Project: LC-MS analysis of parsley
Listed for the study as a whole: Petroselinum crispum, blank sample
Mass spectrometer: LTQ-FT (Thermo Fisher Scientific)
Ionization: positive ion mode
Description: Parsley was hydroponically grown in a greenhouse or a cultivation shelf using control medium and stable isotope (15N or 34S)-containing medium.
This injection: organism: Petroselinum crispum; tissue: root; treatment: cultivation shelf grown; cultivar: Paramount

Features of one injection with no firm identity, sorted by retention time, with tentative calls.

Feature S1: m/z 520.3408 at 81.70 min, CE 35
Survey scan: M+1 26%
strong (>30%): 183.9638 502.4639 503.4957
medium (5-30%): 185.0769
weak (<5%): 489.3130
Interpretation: Ion formula probably C26H51NO7P+. A better scan would help confirm this.

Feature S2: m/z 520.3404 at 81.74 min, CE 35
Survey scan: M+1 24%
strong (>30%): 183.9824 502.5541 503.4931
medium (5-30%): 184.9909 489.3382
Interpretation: Ion formula probably C26H51NO7P+. A better scan would help confirm this. Much of the strong signal is not assigned to this ion.

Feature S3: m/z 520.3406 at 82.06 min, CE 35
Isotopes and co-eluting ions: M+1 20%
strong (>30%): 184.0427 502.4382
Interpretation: Ion formula probably C26H51NO7P+. A better scan would help confirm this. Estimated probability 0.76.

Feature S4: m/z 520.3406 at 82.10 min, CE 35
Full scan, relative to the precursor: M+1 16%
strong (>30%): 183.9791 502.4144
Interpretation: Ion formula probably C26H51NO7P+. A better scan would help confirm this. Estimated probability 0.76.

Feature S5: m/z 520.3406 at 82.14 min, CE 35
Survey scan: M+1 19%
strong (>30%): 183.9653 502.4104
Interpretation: Ion formula probably C26H51NO7P+. A better scan would help confirm this.

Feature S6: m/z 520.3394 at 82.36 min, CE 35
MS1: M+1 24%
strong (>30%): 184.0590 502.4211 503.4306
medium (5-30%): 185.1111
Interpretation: Ion formula probably C26H51NO7P+. A better scan would help confirm this. Much of the strong signal is not assigned to this ion.

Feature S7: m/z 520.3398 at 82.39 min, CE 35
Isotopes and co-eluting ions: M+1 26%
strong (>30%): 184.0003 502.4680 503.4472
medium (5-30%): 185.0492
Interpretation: Ion formula probably C26H51NO7P+. A better scan would help confirm this. Much of the strong signal is not assigned to this ion.

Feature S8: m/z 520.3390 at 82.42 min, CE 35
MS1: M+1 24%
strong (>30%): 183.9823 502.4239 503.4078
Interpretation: Ion formula probably C26H51NO7P+. A better scan would help confirm this. Much of the strong signal is not assigned to this ion.

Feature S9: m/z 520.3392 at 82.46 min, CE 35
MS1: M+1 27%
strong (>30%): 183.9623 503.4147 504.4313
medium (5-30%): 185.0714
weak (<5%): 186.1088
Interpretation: Ion formula probably C26H51NO7P+. A better scan would help confirm this. Much of the strong signal is not assigned to this ion.

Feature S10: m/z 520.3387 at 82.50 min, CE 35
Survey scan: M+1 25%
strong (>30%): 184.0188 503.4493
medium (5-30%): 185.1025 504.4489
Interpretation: Ion formula probably C26H51NO7P+. A better scan would help confirm this. Much of the strong signal is not assigned to this ion.

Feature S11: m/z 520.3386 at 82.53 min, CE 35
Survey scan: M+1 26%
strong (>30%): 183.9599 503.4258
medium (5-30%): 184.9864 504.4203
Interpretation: Ion formula probably C26H51NO7P+. A better scan would help confirm this. Much of the strong signal is not assigned to this ion.

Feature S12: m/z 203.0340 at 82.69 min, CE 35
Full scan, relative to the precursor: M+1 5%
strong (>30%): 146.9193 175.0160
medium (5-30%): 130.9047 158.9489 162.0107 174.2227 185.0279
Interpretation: Composition C11H7O4+; not identified further. A better scan would help confirm this. Much of the strong signal is not assigned to this ion.

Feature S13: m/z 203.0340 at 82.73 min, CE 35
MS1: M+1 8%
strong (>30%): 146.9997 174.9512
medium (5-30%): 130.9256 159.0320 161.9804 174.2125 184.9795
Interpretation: Composition C11H7O4+; not identified further. A better scan would help confirm this. Much of the strong signal is not assigned to this ion.

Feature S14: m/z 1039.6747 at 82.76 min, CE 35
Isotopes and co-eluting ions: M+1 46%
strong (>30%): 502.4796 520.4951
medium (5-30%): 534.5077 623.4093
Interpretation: Ion formula probably C52H101N2O14P2+. Another ion of the same compound would help confirm this. Much of the strong signal is not assigned to this ion.

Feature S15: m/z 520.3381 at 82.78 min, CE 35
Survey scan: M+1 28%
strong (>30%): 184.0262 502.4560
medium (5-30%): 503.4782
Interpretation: Ion formula probably C26H51NO7P+. A better scan would help confirm this. Much of the strong signal is not assigned to this ion.

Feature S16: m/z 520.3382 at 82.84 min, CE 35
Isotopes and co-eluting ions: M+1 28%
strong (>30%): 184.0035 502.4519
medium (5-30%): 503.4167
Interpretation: Ion formula probably C26H51NO7P+. A better scan would help confirm this. Much of the strong signal is not assigned to this ion.

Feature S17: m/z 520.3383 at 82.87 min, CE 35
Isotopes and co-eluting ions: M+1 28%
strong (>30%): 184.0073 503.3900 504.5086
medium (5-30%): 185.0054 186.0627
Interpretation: Ion formula probably C26H51NO7P+. A better scan would help confirm this. Much of the strong signal is not assigned to this ion.

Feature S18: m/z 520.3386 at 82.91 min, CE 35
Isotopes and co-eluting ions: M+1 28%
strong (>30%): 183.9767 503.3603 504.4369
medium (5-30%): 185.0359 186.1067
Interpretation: Ion formula probably C26H51NO7P+. A better scan would help confirm this. Much of the strong signal is not assigned to this ion.

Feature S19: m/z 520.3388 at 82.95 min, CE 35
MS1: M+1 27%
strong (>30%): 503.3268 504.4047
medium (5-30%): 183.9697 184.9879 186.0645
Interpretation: Ion formula probably C26H51NO7P+. A better scan would help confirm this. Much of the strong signal is not assigned to this ion.

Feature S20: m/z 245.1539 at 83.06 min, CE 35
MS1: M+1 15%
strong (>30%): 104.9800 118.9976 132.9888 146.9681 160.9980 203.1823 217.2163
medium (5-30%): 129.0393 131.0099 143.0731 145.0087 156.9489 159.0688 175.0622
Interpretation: Unassigned.

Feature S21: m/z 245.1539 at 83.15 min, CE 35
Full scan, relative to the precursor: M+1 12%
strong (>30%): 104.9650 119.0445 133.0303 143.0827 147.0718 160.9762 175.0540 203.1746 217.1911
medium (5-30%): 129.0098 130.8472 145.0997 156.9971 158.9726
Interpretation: No confident match or formula.

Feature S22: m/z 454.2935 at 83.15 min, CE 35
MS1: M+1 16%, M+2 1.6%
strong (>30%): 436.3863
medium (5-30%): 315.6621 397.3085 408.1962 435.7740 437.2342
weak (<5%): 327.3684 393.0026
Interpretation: Ion formula probably C21H45NO7P+. A better scan would help confirm this. Much of the strong signal is not assigned to this ion.

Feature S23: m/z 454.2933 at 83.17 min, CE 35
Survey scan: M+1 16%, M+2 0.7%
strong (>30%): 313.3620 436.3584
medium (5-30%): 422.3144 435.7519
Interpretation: Ion formula probably C21H45NO7P+. A better scan would help confirm this. Much of the strong signal is not assigned to this ion.

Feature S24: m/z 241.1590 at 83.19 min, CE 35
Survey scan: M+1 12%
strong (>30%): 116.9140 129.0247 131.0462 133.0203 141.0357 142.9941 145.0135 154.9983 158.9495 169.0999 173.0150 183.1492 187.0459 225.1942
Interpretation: Unknown.

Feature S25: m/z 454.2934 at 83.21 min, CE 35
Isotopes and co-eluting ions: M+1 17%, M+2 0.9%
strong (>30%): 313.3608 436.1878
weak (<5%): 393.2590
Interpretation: Ion formula probably C21H45NO7P+. Much of the strong signal is not assigned to this ion.

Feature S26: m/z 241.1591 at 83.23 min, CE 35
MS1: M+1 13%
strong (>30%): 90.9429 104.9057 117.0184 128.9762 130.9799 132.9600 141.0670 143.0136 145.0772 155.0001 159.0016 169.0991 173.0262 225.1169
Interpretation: No annotation.

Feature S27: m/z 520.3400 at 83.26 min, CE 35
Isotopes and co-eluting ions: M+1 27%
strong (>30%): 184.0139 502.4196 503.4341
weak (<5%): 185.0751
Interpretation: Ion formula probably C26H51NO7P+. A better scan would help confirm this. Much of the strong signal is not assigned to this ion.

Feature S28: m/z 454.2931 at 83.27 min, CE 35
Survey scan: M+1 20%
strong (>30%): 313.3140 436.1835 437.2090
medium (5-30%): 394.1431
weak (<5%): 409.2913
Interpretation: Ion formula probably C21H45NO7P+. A better scan would help confirm this. Much of the strong signal is not assigned to this ion.

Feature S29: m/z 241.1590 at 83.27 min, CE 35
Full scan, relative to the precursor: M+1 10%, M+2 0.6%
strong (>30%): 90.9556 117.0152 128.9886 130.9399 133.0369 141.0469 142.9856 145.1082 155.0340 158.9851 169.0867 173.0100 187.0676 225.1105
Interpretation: Unknown.
